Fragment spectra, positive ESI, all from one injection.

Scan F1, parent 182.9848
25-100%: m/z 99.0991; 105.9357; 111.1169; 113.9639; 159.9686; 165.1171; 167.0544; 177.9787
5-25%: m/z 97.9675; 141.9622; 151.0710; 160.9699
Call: Likely inorganic or metal-containing ion. A better scan would help confirm this. Retention time: 1.4 min.

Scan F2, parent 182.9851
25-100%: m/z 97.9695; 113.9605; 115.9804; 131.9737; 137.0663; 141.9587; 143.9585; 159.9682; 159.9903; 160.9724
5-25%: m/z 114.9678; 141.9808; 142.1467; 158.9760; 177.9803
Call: Likely inorganic or metal-containing ion. Retention time: 0.8 min.

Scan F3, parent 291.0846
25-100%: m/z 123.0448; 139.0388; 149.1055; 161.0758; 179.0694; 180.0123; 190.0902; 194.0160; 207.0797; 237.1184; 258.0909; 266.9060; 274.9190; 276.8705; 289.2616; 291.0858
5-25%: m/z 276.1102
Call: Composition C15H15O6+; not identified further. A better scan would help confirm this. Retention time: 2.2 min.

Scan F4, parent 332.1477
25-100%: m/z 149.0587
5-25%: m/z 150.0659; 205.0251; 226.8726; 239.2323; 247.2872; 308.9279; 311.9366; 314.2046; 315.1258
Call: Likely formula C18H18O5 ([M+NH4]+, ion C18H22NO5+). A better scan would help confirm this. Retention time: 1.0 min.
Assigned peaks: 149.0587 = C9H9O2+
Chance of each structure for C18H18O5 [M+NH4]+: Diethylene glycol dibenzoate, O=C(OCCOCCOC(=O)c1ccccc1)c1ccccc1 (32%); something else (68%)

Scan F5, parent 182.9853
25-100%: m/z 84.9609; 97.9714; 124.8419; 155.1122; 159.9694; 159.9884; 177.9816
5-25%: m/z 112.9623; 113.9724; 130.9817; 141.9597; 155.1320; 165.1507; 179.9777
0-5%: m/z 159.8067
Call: Likely inorganic or metal-containing ion. A better scan would help confirm this. Retention time: 0.8 min.

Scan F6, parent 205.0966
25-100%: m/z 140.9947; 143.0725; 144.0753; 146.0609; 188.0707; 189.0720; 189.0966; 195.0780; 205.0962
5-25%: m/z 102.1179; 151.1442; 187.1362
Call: Likely formula C11H12N2O2 ([M+H]+, ion C11H13N2O2+). Retention time: 1.5 min.

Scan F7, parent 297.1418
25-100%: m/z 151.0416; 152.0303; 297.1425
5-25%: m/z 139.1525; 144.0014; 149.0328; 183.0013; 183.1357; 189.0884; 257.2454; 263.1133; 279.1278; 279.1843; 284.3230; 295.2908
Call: Tentative composition C12H22N2NaO5+. A better scan would help confirm this. Retention time: 2.2 min.
Assigned peaks: 149.0328 = C5H6N2NaO2+; 152.0303 = C5H7NNaO3+; 183.0013 = C4H4N2NaO5+; 183.1357 = C9H20NaO2+; 297.1425 = precursor

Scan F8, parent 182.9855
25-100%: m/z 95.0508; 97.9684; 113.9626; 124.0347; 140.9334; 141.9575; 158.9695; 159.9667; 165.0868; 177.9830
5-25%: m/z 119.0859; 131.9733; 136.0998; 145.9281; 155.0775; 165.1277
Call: Likely inorganic or metal-containing ion. A better scan would help confirm this. Retention time: 0.8 min.

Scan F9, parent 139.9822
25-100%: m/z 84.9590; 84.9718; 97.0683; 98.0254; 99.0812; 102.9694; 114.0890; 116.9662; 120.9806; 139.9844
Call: Likely inorganic or metal-containing ion. A better scan would help confirm this. Retention time: 1.9 min.

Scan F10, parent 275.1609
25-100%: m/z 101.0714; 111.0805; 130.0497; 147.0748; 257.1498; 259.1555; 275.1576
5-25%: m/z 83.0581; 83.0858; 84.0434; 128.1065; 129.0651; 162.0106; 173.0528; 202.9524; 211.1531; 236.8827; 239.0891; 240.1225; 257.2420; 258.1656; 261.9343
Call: Likely formula C12H22N2O5 ([M+H]+, ion C12H23N2O5+). Class: Carboxylic acids and derivatives. Retention time: 2.1 min.
Assigned peaks: 83.0858 = C6H11+; 84.0434 = C4H6NO+; 101.0714 = C4H9N2O+; 111.0805 = C7H11O+; 128.1065 = C7H14NO+; 129.0651 = C5H9N2O2+; 130.0497 = C5H8NO3+; 147.0748 = C5H11N2O3+; 240.1225 = C12H18NO4+; 257.1498 = C12H21N2O4+; 275.1576 = precursor
Chance of each structure for C12H22N2O5 [M+H]+: N(2)-(3-hydroxy-3-methylhexanoyl)-glutamine, CCCC(C)(O)CC(=O)NC(CCC(N)=O)C(=O)O (30%); 5-amino-2-(3-hydroxyheptanoylamino)-5-oxopentanoic acid, CCCCC(O)CC(=O)NC(CCC(N)=O)C(=O)O (in silico) (3%); something else (67%)

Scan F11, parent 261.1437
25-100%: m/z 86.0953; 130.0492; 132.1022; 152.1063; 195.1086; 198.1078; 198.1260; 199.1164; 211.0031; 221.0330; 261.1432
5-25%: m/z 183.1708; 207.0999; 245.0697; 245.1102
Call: Tentatively gamma-Glutamylleucine, CC(C)CC(NC(=O)CCC(N)C(=O)O)C(=O)O or a related isomer (C11H20N2O5, [M+H]+). Retention time: 1.7 min.

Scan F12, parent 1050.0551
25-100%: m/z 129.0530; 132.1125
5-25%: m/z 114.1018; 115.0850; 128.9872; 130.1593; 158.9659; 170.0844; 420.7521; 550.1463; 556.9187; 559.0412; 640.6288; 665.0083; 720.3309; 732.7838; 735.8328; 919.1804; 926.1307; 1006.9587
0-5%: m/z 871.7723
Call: Small ions: 132.1125 C5H14N3O+, 130.1593 C8H20N+, 115.0850 C5H11N2O+. No formula scored well. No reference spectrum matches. Retention time: 1.2 min.

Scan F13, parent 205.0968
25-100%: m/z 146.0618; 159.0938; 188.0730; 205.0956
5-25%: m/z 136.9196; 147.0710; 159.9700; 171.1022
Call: Tentative composition C11H13N2O2+. A better scan would help confirm this. Retention time: 1.6 min.

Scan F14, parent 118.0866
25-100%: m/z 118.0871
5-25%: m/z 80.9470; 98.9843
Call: Composition C5H12NO2+; not identified further. Retention time: 2.1 min.

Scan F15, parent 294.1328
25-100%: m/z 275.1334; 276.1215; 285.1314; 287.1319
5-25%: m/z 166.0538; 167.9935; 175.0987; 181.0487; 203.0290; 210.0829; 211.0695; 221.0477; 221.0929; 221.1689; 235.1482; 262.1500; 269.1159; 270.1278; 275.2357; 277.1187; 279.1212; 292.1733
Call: Tentative composition C15H20NO5+. A better scan would help confirm this. Much of the strong signal is not assigned to this ion. Retention time: 2.1 min.

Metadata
Organism or sample type: Homo sapiens
Instrument: maXis
Sample: time: week 0.5; material: skin swab, Armpit; method: C18 positive ESI, maXis Q-TOF; clinical group: healthy; treatment: personal products before study
Data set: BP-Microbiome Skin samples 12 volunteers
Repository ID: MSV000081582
